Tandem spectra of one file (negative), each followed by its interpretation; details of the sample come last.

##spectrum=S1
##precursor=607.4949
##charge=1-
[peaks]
57.0347, 5 = C3H5O-; 59.0141, 6 = C2H3O2-;
61.9883, 11; 73.0288, 2 = C3H5O2-;
87.0087, 7 = C3H3O3-; 95.0505, 3 = C6H7O-;
97.0661, 3 = C6H9O-; 99.0450, 3 = C5H7O2-;
112.9860, 4; 113.0614, 2 = C6H9O2-;
123.9697, 2; 127.0397, 2 = C6H7O3-;
129.0562, 2 = C6H9O3-; 162.0233, 4;
173.0464, 2 = C7H9O5-; 246.8452, 2;
255.2342, 8 = C16H31O2-; 503.4505, 2;
545.4929, 7 = C36H65O3-; 545.8034, 2;
563.5060, 8 = C36H67O4-; 571.4724, 2 = C37H63O4-;
589.4886, 5; 607.4959, 100 = precursor
$$$$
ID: Tentative composition C37H67O6-. Estimated probability 0.70. It comes off at 7.0 min. Energy setting: 28.

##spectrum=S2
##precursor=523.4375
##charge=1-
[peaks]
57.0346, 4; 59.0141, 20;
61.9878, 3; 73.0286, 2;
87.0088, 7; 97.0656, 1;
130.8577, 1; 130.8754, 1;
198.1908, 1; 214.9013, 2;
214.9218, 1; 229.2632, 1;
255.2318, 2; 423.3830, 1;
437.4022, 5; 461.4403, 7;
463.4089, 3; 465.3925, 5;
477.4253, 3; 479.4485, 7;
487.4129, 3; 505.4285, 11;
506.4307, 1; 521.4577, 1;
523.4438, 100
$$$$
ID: Candidate ion formulas, none certain: C32H59O5- 0.96. Under C32H59O5-: assigned ions: 505.4285 C32H57O4-, 479.4485 C31H59O3-, 437.4022 C28H53O3-, 97.0656 C6H9O-, 87.0088 C3H3O3-, 59.0141 C2H3O2-, 57.0346 C3H5O-. Losses from the precursor: H2O to 505.4285, CO2 to 479.4485. It comes off at 6.9 min. Energy setting: 28.

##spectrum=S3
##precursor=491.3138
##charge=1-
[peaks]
57.0347, 3; 59.0140, 3;
78.9586, 5 = O3P-; 87.0087, 3;
97.0660, 2; 99.0455, 3;
181.0276, 9 = C5H10O5P-; 199.0379, 2;
309.2808, 100 = C20H37O2-; 310.2833, 8;
491.3144, 40 = precursor
$$$$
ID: Likely formula C25H49O7P ([M-H]-, ion C25H48O7P-). Estimated probability 0.89. It comes off at 6.5 min. Energy setting: 28.
Candidates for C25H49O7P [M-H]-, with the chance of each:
  CCCCCCCCC=CCCCCCCCCCC(=O)OCC(O)COP(=O)(O)OCC (in silico), p=12%
  CCOP(=O)(O)OCC(O)COC(=O)C=C(C)CCCC(C)CCCC(C)CCCC(C)C (in silico), p=4%
  none of these, p=84%

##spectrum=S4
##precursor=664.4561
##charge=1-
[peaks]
57.0351, 2; 59.0143, 3;
78.9590, 3; 87.0091, 2;
112.9860, 35; 140.0120, 4 = C2H7NO4P-;
196.0379, 3; 201.1499, 100 = C11H21O3-;
202.1533, 4; 255.2334, 12 = C16H31O2-;
256.2359, 2; 283.2648, 36 = C18H35O2-;
284.2670, 2; 664.4512, 41 = precursor
$$$$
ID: Likely formula C34H68NO9P ([M-H]-, ion C34H67NO9P-). Class: Glycerophospholipids. Estimated probability 0.94. It comes off at 7.0 min. Energy setting: 28.

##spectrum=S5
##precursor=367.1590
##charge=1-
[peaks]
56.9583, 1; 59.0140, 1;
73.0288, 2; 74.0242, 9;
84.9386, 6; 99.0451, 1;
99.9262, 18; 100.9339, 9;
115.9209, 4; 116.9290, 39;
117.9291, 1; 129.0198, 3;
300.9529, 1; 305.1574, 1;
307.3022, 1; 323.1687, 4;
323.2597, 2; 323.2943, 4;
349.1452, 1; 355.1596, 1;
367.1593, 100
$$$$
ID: Losses from the precursor: CO2 to 323.1687. Small ions: 129.0198 C5H5O4-, 74.0242 C2H4NO2-. It comes off at 6.8 min. Energy setting: 28.

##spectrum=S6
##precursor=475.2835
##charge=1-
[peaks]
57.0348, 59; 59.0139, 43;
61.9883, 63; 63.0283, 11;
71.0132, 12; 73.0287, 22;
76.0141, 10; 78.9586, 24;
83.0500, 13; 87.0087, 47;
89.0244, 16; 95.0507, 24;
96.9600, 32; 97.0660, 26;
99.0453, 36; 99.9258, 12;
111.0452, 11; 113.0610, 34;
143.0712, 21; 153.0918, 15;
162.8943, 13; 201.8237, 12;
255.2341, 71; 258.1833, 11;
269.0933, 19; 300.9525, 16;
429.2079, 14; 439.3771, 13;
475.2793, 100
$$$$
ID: Small ions: 113.0610 C6H9O2-, 111.0452 C6H7O2-, 99.0453 C5H7O2-, 97.0660 C6H9O-, 95.0507 C6H7O-, 89.0244 C3H5O3-, 87.0087 C3H3O3-, 59.0139 C2H3O2-, 57.0348 C3H5O-. It comes off at 6.6 min. Energy setting: 28.

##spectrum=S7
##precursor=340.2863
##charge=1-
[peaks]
57.0347, 2; 59.0141, 4 = C2H3O2-;
73.0289, 6 = C3H5O2-; 74.0241, 81 = C2H4NO2-;
87.0087, 3; 101.0247, 21 = C4H5O3-;
102.0280, 6; 296.2970, 7 = C19H38NO-;
312.2648, 4; 340.2879, 100 = precursor
$$$$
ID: Likely N-octadecanoyl-glycine, CCCCCCCCCCCCCCCCCC(=O)NCC(=O)O or a close isomer (C20H39NO3, [M-H]-). Estimated probability 0.82. It comes off at 6.7 min. Energy setting: 28.
Candidates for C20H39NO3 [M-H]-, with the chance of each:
  N-octadecanoyl-glycine, CCCCCCCCCCCCCCCCCC(=O)NCC(=O)O, p=82%
  none of these, p=18%

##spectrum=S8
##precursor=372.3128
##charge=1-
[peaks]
57.0348, 45 = C3H5O-; 59.0141, 56 = C2H3O2-;
62.9276, 19; 73.0290, 23 = C3H5O2-;
87.0088, 100 = C3H3O3-; 99.0450, 32 = C5H7O2-;
108.0463, 29 = C6H6NO-; 112.9863, 29;
113.0608, 32 = C6H9O2-; 188.9140, 23;
300.9805, 66
$$$$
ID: Tentative composition C21H42NO4-. Estimated probability 0.88. It comes off at 6.9 min. Energy setting: 28.

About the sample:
Organism: Mus musculus
Mass spectrometer: Thermo Q Exactive HF hybrid Orbitrap
Medium: standard chow diet
Material: liver
Dataset: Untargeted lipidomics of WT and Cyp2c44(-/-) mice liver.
